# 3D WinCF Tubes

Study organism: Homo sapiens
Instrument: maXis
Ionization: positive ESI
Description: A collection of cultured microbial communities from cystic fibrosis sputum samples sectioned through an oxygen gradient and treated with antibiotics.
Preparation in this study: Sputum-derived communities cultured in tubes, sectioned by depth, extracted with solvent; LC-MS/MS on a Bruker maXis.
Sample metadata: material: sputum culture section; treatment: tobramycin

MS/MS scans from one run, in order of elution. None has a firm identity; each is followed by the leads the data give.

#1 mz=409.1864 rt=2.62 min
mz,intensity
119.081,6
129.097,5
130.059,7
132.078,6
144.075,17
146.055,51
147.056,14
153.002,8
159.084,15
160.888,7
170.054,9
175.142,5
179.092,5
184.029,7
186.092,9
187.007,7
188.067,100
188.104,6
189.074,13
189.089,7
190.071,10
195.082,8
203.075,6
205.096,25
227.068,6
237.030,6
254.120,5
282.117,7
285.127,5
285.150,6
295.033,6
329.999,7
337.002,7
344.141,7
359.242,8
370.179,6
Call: Ion C22H25N4O4+, likely [M+H]+ of C22H24N4O4; structure open.
Peaks:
  m/z 119.081 C4H11N2O2+
  m/z 144.075 C5H10N3O2+
  m/z 146.055 C4H8N3O3+
  m/z 170.054 C6H8N3O3+
  m/z 179.092 C8H11N4O+
  m/z 186.092 C12H12NO+
  m/z 188.067 C6H10N3O4+
  m/z 203.075 C6H11N4O4+
  m/z 205.096 C11H13N2O2+
  m/z 344.141 C21H18N3O2+ loss of CH7NO2

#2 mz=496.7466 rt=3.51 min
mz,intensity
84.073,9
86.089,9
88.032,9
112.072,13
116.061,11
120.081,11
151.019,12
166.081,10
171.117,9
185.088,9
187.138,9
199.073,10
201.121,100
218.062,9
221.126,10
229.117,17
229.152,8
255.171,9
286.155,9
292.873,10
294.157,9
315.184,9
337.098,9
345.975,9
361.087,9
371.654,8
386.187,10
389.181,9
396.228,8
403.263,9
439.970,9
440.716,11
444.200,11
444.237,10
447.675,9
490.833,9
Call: Fragments with one fitting formula: 171.117 C13H15+, 120.081 C8H10N+.

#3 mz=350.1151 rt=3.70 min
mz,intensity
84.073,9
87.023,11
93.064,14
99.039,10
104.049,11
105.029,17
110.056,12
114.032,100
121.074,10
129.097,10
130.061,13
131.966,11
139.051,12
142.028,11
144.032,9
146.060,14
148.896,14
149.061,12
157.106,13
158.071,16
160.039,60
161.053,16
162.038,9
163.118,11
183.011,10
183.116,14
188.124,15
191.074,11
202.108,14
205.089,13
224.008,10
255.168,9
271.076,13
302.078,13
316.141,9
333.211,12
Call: [M+H]+ of C16H19N3O4S; a weak lead is Ampicillin, CC1(C)SC2C(NC(=O)C(N)c3ccccc3)C(=O)N2C1C(=O)O or something close to it.
Peaks:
  m/z 104.049 C7H6N+
  m/z 105.029 C2H5N2O3+
  m/z 121.074 C7H9N2+
  m/z 130.061 C4H8N3O2+
  m/z 146.060 C9H8NO+
  m/z 158.071 C9H8N3+
  m/z 160.039 C9H6NO2+
  m/z 162.038 C9H8NS+
  m/z 183.011 C8H7O3S+
  m/z 183.116 C14H15+
  m/z 191.074 C8H15O3S+
  m/z 202.108 C9H16NO4+
Possible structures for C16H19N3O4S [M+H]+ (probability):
  Ampicillin, CC1(C)SC2C(NC(=O)C(N)c3ccccc3)C(=O)N2C1C(=O)O (0.56)
  other (0.44)

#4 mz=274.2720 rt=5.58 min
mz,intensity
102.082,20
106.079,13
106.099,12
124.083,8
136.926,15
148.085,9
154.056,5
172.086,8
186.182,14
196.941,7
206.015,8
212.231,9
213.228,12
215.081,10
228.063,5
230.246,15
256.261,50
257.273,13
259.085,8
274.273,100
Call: Ion formula probably C16H36NO2+. This scan alone may not settle the call.

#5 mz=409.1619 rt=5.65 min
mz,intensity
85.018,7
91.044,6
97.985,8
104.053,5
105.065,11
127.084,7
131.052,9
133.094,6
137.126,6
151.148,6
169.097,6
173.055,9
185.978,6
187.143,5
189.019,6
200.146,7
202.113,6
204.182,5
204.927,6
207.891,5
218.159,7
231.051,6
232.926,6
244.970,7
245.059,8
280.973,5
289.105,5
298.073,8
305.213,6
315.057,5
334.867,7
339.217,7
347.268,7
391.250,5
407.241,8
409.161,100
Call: Ion formula probably C22H26NaO6+. This scan alone may not settle the call.

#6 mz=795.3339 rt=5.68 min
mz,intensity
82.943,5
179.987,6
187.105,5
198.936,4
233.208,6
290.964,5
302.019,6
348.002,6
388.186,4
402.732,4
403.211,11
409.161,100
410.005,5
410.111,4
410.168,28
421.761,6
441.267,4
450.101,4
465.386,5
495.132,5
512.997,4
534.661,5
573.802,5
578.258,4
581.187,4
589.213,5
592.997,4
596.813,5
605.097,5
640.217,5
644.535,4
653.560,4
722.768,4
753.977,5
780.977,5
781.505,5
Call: Ion formula probably C44H52NaO12+. This ion alone may not settle the call.
Peaks:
  m/z 441.267 C20H41O10+
  m/z 589.213 C35H34NaO7+

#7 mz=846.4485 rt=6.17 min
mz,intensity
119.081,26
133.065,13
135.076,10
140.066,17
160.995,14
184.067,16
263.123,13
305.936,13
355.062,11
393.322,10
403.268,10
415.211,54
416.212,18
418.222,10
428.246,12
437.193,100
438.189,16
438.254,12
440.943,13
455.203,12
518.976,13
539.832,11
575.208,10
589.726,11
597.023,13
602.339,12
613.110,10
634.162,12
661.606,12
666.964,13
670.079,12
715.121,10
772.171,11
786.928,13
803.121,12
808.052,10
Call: Ion formula probably C48H64NO12+. This ion alone may not settle the call.
Peaks:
  m/z 133.065 C9H9O+
  m/z 403.268 C21H39O7+
  m/z 415.211 C24H31O6+
  m/z 416.212 C16H34NO11+
  m/z 418.222 C23H32NO6+
  m/z 428.246 C18H38NO10+
  m/z 437.193 C26H29O6+
  m/z 438.189 C25H28NO6+
  m/z 575.208 C29H35O12+

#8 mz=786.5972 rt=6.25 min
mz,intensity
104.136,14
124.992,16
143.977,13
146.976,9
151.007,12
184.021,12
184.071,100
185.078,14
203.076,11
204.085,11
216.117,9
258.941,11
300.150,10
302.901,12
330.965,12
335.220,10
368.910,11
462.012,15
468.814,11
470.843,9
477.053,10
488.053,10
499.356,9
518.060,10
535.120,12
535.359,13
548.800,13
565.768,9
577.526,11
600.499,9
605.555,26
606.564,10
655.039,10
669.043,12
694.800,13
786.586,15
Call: Ion formula probably C44H85NO8P+.

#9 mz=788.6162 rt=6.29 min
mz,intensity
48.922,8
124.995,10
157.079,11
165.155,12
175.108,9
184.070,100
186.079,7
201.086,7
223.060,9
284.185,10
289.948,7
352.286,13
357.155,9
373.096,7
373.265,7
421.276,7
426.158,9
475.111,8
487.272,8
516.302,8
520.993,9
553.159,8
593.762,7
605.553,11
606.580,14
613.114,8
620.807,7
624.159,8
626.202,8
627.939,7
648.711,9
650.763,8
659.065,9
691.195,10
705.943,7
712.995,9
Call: Ion formula probably C44H87NO8P+.

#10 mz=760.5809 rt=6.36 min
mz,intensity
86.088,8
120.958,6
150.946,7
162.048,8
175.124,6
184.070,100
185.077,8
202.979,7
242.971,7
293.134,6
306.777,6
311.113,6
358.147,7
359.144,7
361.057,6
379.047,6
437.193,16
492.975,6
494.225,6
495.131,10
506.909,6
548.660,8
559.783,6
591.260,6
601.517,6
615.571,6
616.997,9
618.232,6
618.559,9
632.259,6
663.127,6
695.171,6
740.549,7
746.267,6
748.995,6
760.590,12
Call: Ion formula probably C42H83NO8P+.

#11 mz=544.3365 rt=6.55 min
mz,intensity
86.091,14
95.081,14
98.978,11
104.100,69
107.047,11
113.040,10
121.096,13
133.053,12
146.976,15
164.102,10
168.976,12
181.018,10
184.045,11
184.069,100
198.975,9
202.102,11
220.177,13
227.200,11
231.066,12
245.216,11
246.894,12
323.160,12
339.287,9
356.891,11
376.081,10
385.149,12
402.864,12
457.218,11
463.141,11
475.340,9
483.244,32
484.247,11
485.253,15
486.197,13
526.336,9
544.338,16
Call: Ion formula probably C26H52NNaO7P+. Some main peaks are unassigned, so the spectrum may be mixed.

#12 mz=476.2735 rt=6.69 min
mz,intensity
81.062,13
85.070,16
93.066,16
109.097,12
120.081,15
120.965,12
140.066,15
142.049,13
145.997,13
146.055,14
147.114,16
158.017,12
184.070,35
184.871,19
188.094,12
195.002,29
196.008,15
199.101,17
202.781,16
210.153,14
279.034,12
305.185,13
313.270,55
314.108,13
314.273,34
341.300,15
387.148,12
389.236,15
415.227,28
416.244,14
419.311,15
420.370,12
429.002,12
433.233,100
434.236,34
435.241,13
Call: A weak lead: LPE 16:0, C21H44NO7P, [M+Na]+.
Peaks:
  m/z 120.081 C8H10N+
  m/z 142.049 C6H8NO3+
  m/z 145.997 C2H6NNaO3P+
  m/z 195.002 C3H9NaO6P+
  m/z 313.270 C19H37O3+
  m/z 433.233 C19H39NaO7P+ loss of C2H5N

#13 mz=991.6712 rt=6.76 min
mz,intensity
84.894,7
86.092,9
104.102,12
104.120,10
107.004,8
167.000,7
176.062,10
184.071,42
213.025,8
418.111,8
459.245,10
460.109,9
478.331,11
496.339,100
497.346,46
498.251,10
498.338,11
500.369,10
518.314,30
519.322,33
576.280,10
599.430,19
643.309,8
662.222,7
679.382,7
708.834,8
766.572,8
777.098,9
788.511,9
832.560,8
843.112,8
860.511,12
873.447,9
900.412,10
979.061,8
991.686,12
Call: The ion is C48H101N2O14P2+. This scan alone may not settle the call.

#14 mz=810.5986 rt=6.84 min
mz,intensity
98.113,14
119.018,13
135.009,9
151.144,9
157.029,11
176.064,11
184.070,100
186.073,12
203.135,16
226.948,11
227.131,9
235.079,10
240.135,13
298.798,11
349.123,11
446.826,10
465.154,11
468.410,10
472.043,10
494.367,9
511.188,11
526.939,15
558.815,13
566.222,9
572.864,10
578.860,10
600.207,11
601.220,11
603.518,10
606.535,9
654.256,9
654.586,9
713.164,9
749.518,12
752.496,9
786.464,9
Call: Ion formula probably C46H85NO8P+. Some main peaks are unassigned, so the spectrum may be mixed.

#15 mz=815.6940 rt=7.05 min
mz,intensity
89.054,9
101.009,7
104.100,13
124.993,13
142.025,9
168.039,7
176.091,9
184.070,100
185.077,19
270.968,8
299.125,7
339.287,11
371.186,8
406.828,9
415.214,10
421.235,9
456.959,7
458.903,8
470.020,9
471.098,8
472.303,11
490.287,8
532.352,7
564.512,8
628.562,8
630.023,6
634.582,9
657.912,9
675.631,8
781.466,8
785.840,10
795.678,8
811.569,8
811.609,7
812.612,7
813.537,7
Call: Ion formula probably C47H96N2O6P+.

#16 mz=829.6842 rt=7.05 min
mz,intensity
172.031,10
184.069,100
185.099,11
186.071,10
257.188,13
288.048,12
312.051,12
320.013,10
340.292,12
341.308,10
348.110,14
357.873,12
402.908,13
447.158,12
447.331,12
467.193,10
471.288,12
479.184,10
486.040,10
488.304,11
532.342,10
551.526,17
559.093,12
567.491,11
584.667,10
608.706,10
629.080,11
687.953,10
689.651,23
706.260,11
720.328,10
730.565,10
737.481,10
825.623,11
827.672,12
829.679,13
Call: Ion formula probably C47H94N2O7P+. This scan alone may not settle the call.
